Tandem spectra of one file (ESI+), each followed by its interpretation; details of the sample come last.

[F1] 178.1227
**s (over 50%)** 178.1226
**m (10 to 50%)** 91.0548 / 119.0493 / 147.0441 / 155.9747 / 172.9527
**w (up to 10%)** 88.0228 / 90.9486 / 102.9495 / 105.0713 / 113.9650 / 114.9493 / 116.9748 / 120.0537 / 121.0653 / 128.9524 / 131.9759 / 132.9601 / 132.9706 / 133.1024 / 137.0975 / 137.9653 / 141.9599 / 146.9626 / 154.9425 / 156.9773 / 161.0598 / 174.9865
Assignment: Best ion formula, uncertain: C11H16NO+. Retention time: 487 s.

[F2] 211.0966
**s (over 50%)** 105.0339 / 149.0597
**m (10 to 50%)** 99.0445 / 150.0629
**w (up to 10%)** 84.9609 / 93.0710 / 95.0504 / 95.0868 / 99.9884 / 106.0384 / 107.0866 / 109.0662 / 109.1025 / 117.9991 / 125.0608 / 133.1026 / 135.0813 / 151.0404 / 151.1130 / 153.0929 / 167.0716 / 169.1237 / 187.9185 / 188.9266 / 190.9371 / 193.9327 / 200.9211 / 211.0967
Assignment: [M+H]+ of C11H14O4; best candidate, uncertain: 2-(2-Hydroxyethoxy)ethyl benzoate, O=C(OCCOCCO)c1ccccc1. Likely class: Benzene and substituted derivatives. Retention time: 488 s.
Candidates for C11H14O4 [M+H]+, with the chance of each: 2-(2-Hydroxyethoxy)ethyl benzoate, O=C(OCCOCCO)c1ccccc1 58%; other 42%
Peaks: 211.0967 = C11H15O4+ precursor; 149.0597 = C9H9O2+ (C2H6O2 lost); 135.0813 = C9H11O+ (C2H4O3 lost); 105.0339 = C7H5O+ (C4H10O3 lost); 99.0445 = C5H7O2+ (C6H8O2 lost)

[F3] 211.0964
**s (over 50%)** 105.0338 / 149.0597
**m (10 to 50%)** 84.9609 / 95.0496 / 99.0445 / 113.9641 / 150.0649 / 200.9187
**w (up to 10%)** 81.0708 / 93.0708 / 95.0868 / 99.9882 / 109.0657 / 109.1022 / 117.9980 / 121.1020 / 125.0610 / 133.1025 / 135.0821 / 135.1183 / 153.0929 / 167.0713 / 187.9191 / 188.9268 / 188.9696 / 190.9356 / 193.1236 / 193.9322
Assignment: [M+H]+ of C11H14O4; best candidate, uncertain: 2-(2-Hydroxyethoxy)ethyl benzoate, O=C(OCCOCCO)c1ccccc1. Likely class: Benzene and substituted derivatives. Retention time: 482 s.
Candidates for C11H14O4 [M+H]+, with the chance of each: 2-(2-Hydroxyethoxy)ethyl benzoate, O=C(OCCOCCO)c1ccccc1 58%; other 42%
Peaks: 149.0597 = C9H9O2+ (C2H6O2 lost); 109.1022 = C8H13+ (C3H2O4 lost); 109.0657 = C7H9O+ (C4H6O3 lost); 105.0338 = C7H5O+ (C4H10O3 lost); 99.0445 = C5H7O2+ (C6H8O2 lost); 95.0496 = C6H7O+ (C5H8O3 lost)

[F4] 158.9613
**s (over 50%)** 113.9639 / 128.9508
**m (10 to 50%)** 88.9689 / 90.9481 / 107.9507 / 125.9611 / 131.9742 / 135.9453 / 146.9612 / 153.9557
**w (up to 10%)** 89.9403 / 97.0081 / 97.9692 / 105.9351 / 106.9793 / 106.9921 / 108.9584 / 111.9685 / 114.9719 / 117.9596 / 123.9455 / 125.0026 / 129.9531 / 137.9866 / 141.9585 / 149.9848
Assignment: Reads as inorganic or metal-containing ion. Retention time: 485 s.

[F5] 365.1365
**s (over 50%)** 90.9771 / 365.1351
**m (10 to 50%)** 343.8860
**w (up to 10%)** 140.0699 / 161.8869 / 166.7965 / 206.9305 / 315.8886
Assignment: Best ion formula, uncertain: C20H22NaO5+. Another ion of the same compound would help confirm this. Retention time: 482 s.

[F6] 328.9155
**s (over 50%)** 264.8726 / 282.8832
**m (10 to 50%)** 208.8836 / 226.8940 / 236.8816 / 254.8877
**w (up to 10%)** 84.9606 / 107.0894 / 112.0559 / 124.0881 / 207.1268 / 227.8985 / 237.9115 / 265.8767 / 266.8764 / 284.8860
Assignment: Reads as inorganic or metal-containing ion. Retention time: 486 s.

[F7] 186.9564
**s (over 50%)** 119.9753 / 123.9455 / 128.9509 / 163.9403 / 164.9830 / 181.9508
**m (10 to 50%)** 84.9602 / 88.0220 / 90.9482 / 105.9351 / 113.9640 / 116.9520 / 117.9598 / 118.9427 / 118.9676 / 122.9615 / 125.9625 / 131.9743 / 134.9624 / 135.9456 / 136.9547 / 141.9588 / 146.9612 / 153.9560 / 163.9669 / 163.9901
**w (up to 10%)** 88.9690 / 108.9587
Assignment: Reads as inorganic or metal-containing ion. Retention time: 486 s.

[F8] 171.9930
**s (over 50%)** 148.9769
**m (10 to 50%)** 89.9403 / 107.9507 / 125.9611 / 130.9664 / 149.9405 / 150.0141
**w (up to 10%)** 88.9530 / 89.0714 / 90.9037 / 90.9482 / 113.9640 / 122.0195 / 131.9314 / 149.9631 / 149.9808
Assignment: Reads as inorganic or metal-containing ion. Retention time: 484 s.

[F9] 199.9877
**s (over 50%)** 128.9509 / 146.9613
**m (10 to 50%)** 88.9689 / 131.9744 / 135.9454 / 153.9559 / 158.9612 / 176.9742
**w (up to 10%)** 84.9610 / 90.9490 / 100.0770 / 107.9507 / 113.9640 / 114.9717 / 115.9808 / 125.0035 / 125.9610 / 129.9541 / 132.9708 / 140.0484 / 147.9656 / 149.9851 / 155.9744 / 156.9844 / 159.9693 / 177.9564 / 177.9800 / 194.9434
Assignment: Reads as inorganic or metal-containing ion. Retention time: 487 s.

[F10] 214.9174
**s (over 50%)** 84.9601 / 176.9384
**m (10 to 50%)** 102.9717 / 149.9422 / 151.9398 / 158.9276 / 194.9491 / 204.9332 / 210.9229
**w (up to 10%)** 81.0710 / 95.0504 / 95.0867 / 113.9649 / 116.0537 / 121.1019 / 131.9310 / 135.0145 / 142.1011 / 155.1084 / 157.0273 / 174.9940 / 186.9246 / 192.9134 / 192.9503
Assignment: Reads as inorganic or metal-containing ion. Retention time: 483 s.

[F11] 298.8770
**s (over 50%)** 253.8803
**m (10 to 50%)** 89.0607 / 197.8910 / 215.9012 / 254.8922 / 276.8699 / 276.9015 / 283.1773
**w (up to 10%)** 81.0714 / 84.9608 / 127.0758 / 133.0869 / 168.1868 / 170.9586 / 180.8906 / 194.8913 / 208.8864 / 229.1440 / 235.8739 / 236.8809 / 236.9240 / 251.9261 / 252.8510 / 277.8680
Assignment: Reads as inorganic or metal-containing ion. Retention time: 482 s.

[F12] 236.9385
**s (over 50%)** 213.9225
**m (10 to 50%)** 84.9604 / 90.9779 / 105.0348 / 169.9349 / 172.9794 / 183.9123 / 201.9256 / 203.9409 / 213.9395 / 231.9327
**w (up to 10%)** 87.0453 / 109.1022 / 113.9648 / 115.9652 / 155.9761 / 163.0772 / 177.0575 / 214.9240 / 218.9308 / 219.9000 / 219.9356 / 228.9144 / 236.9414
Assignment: Reads as inorganic or metal-containing ion. Retention time: 483 s.

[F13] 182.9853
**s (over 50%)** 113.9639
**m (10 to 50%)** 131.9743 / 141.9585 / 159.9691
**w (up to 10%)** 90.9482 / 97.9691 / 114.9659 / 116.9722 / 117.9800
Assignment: Reads as inorganic or metal-containing ion. Retention time: 487 s.

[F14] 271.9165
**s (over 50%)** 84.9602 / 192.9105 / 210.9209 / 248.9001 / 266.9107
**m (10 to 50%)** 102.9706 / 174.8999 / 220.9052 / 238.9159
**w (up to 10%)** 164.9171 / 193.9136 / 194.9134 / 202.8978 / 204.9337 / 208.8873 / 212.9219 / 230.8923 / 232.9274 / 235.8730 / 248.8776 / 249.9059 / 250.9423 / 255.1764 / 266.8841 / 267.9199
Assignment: Reads as inorganic or metal-containing ion. Retention time: 484 s.

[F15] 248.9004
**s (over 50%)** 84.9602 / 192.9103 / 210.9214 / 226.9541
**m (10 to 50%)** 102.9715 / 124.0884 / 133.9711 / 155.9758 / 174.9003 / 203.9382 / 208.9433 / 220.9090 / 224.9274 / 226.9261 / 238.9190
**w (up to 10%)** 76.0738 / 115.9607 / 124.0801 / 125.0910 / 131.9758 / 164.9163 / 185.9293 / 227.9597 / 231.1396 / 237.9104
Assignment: Reads as inorganic or metal-containing ion. Retention time: 487 s.

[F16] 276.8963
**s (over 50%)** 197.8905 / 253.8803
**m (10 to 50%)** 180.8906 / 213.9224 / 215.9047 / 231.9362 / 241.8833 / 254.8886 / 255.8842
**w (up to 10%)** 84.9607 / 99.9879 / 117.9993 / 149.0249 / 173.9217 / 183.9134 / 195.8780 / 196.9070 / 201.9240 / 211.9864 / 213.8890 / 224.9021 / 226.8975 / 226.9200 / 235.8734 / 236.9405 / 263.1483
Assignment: Reads as inorganic or metal-containing ion. Retention time: 482 s.

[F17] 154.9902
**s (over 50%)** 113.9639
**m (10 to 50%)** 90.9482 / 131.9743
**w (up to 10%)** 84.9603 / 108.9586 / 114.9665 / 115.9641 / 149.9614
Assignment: Reads as inorganic or metal-containing ion. Retention time: 485 s.

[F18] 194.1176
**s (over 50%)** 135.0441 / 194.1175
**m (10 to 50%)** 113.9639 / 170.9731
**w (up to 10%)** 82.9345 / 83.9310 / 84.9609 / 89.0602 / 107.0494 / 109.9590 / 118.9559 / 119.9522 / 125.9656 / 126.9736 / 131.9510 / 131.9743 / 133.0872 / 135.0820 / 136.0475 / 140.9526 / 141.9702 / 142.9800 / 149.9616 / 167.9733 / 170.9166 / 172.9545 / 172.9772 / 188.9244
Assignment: Best ion formula, uncertain: C11H16NO2+. Retention time: 487 s.

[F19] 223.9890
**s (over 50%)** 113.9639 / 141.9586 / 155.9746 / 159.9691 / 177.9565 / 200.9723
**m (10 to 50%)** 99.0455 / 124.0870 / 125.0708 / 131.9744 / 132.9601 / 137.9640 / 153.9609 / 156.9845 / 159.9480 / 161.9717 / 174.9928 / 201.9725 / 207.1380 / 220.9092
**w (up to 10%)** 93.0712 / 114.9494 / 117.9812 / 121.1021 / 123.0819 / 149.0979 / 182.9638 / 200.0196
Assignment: Reads as inorganic or metal-containing ion. Retention time: 486 s.

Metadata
Source given for the study: environmental samples
MS platform: Q-Exactive
Preparation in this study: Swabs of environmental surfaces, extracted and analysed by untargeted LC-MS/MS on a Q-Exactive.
Material: environmental swab
Setting: human habitat
Dataset: MS Human Habitat Group 2
Keywords: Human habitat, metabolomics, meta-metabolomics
